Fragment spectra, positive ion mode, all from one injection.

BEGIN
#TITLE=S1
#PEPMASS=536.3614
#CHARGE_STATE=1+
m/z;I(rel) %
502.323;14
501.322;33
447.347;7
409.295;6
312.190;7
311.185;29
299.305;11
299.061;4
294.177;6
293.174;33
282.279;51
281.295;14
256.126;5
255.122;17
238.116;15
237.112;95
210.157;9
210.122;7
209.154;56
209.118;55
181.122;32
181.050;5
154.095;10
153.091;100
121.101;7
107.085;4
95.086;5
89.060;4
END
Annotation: Low-mass fragments fit 121.101 C9H13+. No confident formula. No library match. It comes off at 660 s.

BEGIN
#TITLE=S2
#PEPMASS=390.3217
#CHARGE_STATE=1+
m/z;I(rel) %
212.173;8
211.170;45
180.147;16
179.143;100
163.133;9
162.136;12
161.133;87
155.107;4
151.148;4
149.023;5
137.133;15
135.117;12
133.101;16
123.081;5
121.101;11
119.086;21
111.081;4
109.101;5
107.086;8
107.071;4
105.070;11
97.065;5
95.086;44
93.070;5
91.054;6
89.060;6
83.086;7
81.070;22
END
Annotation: Low-mass fragments fit 161.133 C12H17+, 137.133 C10H17+, 135.117 C10H15+, 133.101 C10H13+, 121.101 C9H13+, 119.086 C9H11+, 95.086 C7H11+, 81.070 C6H9+. No confident formula. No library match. It comes off at 660 s.

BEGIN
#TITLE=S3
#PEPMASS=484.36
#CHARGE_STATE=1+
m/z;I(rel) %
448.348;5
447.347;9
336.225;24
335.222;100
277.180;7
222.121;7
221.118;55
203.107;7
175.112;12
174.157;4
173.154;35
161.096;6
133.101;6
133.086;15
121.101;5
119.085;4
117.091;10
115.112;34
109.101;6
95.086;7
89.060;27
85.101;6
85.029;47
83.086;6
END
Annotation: Low-mass fragments fit 133.101 C10H13+, 109.101 C8H13+, 95.086 C7H11+, 89.060 C4H9O2+, 85.101 C6H13+, 85.029 C4H5O2+, 83.086 C6H11+. No confident formula. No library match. It comes off at 665 s.

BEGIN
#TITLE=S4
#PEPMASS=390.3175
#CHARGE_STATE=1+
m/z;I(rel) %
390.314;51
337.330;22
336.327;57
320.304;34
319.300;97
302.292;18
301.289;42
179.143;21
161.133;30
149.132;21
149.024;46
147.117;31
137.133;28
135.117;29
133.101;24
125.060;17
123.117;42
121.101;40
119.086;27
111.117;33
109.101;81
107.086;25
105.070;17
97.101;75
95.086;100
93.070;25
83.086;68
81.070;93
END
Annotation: Low-mass fragments fit 123.117 C9H15+, 121.101 C9H13+, 111.117 C8H15+, 109.101 C8H13+, 97.101 C7H13+, 95.086 C7H11+, 83.086 C6H11+, 81.070 C6H9+. No confident formula. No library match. It comes off at 666 s.

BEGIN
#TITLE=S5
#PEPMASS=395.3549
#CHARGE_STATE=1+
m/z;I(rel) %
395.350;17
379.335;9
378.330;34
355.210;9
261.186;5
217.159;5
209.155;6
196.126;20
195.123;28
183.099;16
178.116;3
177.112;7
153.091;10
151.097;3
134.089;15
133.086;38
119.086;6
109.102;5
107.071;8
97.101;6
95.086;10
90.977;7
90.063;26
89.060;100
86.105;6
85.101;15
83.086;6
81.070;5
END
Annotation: [M+NH4]+ of C21H44O5; a weak lead is 2-[2-[2-(2-tridecoxyethoxy)ethoxy]ethoxy]ethanol, CCCCCCCCCCCCCOCCOCCOCCOCCO or something close to it. Likely class: Organooxygen compounds. What was isolated is the M+1 isotope of that ion. (p = 0.52). It comes off at 668 s.

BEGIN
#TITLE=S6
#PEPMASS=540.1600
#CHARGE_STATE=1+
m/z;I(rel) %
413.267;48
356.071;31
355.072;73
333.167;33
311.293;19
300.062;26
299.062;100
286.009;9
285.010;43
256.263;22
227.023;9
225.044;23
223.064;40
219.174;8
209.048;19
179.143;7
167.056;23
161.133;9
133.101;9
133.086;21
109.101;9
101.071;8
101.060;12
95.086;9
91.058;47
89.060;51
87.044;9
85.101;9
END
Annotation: Low-mass fragments fit 161.133 C12H17+, 133.101 C10H13+, 109.101 C8H13+, 101.071 C4H9N2O+, 95.086 C7H11+, 89.060 C4H9O2+, 87.044 C4H7O2+, 85.101 C6H13+. No confident formula. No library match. It comes off at 668 s.

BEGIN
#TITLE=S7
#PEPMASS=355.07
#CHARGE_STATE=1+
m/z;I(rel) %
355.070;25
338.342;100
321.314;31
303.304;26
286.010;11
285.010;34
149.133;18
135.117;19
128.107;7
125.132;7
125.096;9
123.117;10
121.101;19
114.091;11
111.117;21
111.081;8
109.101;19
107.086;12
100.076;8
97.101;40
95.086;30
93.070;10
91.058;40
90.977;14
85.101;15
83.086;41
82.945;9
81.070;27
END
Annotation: Low-mass fragments fit 135.117 C10H15+, 121.101 C9H13+, 111.117 C8H15+, 109.101 C8H13+, 97.101 C7H13+, 95.086 C7H11+, 83.086 C6H11+, 81.070 C6H9+. No confident formula. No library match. It comes off at 672 s.

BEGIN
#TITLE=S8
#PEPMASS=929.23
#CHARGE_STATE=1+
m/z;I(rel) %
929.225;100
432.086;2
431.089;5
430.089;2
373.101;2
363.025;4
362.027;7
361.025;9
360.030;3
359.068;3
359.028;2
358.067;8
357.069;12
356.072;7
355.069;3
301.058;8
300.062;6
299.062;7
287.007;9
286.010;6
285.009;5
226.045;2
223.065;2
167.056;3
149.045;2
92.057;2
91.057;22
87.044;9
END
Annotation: Low-mass fragments fit 87.044 C4H7O2+. No confident formula. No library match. It comes off at 673 s.

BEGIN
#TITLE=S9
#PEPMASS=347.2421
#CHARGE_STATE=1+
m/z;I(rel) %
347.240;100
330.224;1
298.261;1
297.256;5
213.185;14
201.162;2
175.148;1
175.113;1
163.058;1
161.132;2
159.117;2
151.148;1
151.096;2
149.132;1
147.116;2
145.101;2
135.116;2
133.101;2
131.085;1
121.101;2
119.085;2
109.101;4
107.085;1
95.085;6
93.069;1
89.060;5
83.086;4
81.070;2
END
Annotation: Low-mass fragments fit 159.117 C12H15+, 133.101 C10H13+, 121.101 C9H13+, 119.085 C9H11+, 89.060 C4H9O2+, 83.086 C6H11+, 81.070 C6H9+. No confident formula. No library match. It comes off at 675 s.

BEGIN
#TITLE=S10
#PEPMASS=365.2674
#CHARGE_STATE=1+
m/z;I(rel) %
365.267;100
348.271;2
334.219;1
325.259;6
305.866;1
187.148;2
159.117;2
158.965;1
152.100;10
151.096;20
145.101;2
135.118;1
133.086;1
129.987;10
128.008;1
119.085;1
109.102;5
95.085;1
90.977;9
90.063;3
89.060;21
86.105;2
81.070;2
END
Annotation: Low-mass fragments fit 159.117 C12H15+, 145.101 C11H13+, 135.118 C10H15+, 109.102 C8H13+, 95.085 C7H11+, 89.060 C4H9O2+, 81.070 C6H9+. No confident formula. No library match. It comes off at 678 s.

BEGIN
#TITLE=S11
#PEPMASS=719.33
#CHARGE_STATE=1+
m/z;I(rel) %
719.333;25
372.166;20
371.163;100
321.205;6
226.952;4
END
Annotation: No confident formula. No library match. It comes off at 687 s.

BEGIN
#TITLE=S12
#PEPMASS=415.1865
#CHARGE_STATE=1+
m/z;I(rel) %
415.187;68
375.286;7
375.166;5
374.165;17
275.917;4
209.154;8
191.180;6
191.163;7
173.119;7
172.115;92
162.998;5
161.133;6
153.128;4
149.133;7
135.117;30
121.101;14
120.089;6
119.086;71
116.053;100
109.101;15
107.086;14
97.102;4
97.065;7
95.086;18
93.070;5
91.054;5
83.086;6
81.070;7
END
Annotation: Low-mass fragments fit 149.133 C11H17+, 135.117 C10H15+, 121.101 C9H13+, 119.086 C9H11+, 109.101 C8H13+, 107.086 C8H11+, 95.086 C7H11+, 81.070 C6H9+. No confident formula. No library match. It comes off at 689 s.

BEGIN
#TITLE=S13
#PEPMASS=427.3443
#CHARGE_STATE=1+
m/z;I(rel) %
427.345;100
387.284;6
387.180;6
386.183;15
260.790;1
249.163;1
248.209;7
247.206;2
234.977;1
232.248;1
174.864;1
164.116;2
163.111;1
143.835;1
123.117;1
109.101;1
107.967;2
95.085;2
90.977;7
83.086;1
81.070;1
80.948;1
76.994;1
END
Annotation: Low-mass fragments fit 123.117 C9H15+, 109.101 C8H13+, 95.085 C7H11+, 83.086 C6H11+, 81.070 C6H9+. No confident formula. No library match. It comes off at 694 s.

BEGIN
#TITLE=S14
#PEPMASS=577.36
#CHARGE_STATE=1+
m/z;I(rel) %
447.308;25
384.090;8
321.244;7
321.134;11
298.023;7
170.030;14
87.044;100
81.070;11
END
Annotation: Low-mass fragments fit 87.044 C4H7O2+, 81.070 C6H9+. No confident formula. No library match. It comes off at 700 s.

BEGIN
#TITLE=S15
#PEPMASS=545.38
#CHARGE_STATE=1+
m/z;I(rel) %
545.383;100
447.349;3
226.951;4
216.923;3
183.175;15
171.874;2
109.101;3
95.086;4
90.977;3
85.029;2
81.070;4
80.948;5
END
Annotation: Low-mass fragments fit 109.101 C8H13+, 95.086 C7H11+, 85.029 C4H5O2+, 81.070 C6H9+. No confident formula. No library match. It comes off at 704 s.

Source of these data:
Source given for the study: environmental samples
MS platform: Q Exactive
Preparation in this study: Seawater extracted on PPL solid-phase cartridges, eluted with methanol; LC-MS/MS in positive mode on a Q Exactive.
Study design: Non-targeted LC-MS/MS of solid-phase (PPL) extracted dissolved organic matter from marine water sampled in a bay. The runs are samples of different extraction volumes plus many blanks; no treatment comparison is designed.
Extract: PPL solid-phase extraction
Material: seawater dissolved organic matter
Method: positive mode
Title: Marine DOM Hawaii K-Bay Survey
